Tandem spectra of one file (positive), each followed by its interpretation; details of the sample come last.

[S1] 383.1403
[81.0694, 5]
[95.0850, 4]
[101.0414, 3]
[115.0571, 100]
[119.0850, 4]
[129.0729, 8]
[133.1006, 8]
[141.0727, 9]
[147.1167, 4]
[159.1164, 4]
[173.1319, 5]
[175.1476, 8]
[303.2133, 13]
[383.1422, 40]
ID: Best ion formula, uncertain: C22H24O4P+. This spectrum alone may not be enough to confirm it. Some main peaks are unassigned, so the spectrum may be mixed. Retention time: 7.2 min.

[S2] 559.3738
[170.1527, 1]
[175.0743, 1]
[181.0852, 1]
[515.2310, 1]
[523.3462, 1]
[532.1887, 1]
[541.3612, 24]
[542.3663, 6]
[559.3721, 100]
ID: Best ion formula, uncertain: C32H51N2O6+. Estimated probability 0.57. Retention time: 6.8 min.
Ranked candidates for C32H50N2O6 [M+H]+: CC1CC(C)CC(C)C(O)C(C#N)=CC=CCC(C2CCCC2C(=O)N2CCOCC2)OC(=O)CC(O)C(C)C1: 0.12 | CC1(C)CC(C(CC(=O)O)NC(=O)CON=C2C=C3CCC4C(CCC5(C)C4CCC5(C)O)C3(C)CC2)CCO1: 0.04 | something else: 0.84
Peak assignments: m/z 559.3721 precursor | m/z 541.3612 C32H49N2O5+

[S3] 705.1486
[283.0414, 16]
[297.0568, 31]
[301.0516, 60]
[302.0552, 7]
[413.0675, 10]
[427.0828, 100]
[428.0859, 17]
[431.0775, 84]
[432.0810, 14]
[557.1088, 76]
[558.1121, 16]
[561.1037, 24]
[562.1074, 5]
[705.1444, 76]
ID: Best ion formula, uncertain: C26H34NaO21+. Estimated probability 0.66. Retention time: 6.7 min.
Peak assignments: m/z 705.1444 precursor | m/z 561.1037 C20H26NaO17+ | m/z 557.1088 C21H26NaO16+ | m/z 431.0775 C15H20NaO13+ | m/z 427.0828 C16H20NaO12+ | m/z 413.0675 C15H18NaO12+ | m/z 301.0516 C10H14NaO9+ | m/z 297.0568 C11H14NaO8+ | m/z 283.0414 C10H12NaO8+

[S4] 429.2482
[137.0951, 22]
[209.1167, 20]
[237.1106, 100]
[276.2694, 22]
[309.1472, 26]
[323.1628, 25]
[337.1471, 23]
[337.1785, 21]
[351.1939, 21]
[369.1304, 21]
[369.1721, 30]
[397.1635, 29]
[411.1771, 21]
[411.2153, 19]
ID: Best ion formula, uncertain: C22H37O8+. Retention time: 7.2 min.

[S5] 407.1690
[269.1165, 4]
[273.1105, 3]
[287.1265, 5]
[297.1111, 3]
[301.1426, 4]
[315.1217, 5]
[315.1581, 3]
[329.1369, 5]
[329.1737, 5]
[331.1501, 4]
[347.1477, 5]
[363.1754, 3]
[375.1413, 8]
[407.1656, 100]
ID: Neutral losses: CH4O to 375.1413, C2H4O2 to 347.1477. Candidate ion formulas, none certain: C21H27O8+, score 0.42. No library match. Retention time: 7.0 min.

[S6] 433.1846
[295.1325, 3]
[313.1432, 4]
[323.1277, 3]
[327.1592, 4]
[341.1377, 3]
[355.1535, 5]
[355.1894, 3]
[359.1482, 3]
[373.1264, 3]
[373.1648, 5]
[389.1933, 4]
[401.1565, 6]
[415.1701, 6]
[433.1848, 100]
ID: C23H29O8+; most likely C23H28O8 as [M+H]+. No structure assigned. Retention time: 6.9 min.

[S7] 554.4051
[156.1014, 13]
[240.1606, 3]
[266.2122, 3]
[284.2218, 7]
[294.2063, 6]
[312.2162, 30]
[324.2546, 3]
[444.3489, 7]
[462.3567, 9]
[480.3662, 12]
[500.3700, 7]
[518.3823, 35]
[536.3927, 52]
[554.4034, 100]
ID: C31H56NO7+; most likely C31H55NO7 as [M+H]+. No structure assigned. Estimated probability 0.72. Retention time: 7.2 min.
Peak assignments: m/z 554.4034 precursor | m/z 536.3927 C31H54NO6+ | m/z 518.3823 C31H52NO5+ | m/z 500.3700 C31H50NO4+ | m/z 480.3662 C28H50NO5+ | m/z 462.3567 C28H48NO4+ | m/z 312.2162 C17H30NO4+ | m/z 284.2218 C16H30NO3+ | m/z 156.1014 C8H14NO2+

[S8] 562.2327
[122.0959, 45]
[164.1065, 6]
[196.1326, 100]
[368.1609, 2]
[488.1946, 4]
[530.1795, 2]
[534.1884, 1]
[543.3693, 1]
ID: Fragments with one fitting formula: 164.1065 C10H14NO+, 122.0959 C8H12N+. Candidate ion formulas, none certain: C25H42NO9P2+, score 0.32. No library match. Retention time: 7.0 min.

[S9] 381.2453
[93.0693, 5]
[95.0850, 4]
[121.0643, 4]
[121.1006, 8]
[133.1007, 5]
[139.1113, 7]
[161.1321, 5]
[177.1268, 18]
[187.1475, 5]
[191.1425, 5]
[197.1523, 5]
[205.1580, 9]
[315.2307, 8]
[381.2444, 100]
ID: Candidate ion formulas, none certain: C22H37O3S+, score 0.55. Assuming C22H37O3S+: fragments: 315.2307 C21H31O2+, 205.1580 C14H21O+, 197.1523 C12H21O2+, 191.1425 C13H19O+, 187.1475 C14H19+, 177.1268 C12H17O+, 161.1321 C12H17+, 139.1113 C9H15O+, 133.1007 C10H13+, 121.1006 C9H13+, 121.0643 C8H9O+, 95.0850 C7H11+, 93.0693 C7H9+. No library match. Retention time: 6.9 min.

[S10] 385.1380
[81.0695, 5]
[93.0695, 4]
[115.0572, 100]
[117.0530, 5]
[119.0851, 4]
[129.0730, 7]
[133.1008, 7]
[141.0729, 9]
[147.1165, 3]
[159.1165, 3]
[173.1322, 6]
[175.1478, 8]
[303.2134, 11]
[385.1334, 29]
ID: Fragments with one fitting formula: 173.1322 C13H17+, 133.1008 C10H13+. No confident formula. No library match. Retention time: 7.2 min.

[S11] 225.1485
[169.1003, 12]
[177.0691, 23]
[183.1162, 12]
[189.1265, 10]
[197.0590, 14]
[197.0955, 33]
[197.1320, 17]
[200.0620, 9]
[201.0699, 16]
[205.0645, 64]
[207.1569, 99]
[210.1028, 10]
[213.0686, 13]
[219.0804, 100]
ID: Composition C13H21O3+; not identified further. A better scan would help confirm this. Retention time: 7.2 min.

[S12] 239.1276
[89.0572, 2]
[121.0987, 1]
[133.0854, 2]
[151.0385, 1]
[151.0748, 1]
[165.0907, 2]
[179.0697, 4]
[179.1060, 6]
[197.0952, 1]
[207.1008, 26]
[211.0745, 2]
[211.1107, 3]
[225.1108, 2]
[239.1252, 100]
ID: Neutral losses: CH4O to 207.1008, C2H4O2 to 179.1060. Candidate ion formulas, none certain: C13H19O4+, score 0.90. Top candidate: [M+H]+ of C13H18O4. Assuming C13H19O4+: fragment formulas: 225.1108 C12H17O4+, 207.1008 C12H15O3+, 179.1060 C11H15O2+, 179.0697 C10H11O3+, 165.0907 C10H13O2+, 151.0748 C9H11O2+, 151.0385 C8H7O3+, 133.0854 C6H13O3+. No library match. Retention time: 7.0 min.

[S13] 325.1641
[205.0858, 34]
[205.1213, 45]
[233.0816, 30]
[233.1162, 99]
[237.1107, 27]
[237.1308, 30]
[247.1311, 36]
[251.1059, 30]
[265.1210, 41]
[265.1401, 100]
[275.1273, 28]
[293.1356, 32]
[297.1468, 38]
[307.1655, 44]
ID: No confident formula. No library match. Retention time: 7.0 min.

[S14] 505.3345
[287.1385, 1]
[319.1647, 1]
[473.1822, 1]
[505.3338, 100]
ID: Composition C24H50NaO9+; not identified further. This ion alone may not settle the call. Retention time: 7.1 min.

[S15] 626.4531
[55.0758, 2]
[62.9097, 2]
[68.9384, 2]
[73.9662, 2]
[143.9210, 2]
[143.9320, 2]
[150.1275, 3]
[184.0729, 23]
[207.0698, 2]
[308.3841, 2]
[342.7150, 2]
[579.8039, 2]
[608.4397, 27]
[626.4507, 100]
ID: Neutral losses: H2O to 608.4397. Candidate ion formulas, none certain: C35H65NO6P+, score 0.60. Top candidate: [M+H]+ of C35H64NO6P. Assuming C35H65NO6P+: fragment formulas: 608.4397 C35H63NO5P+, 184.0729 C5H15NO4P+, 150.1275 C10H16N+. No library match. Retention time: 7.2 min.

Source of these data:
Source given for the study: environmental samples
Mass spectrometer: LTQ Orbitrap Elite
Material: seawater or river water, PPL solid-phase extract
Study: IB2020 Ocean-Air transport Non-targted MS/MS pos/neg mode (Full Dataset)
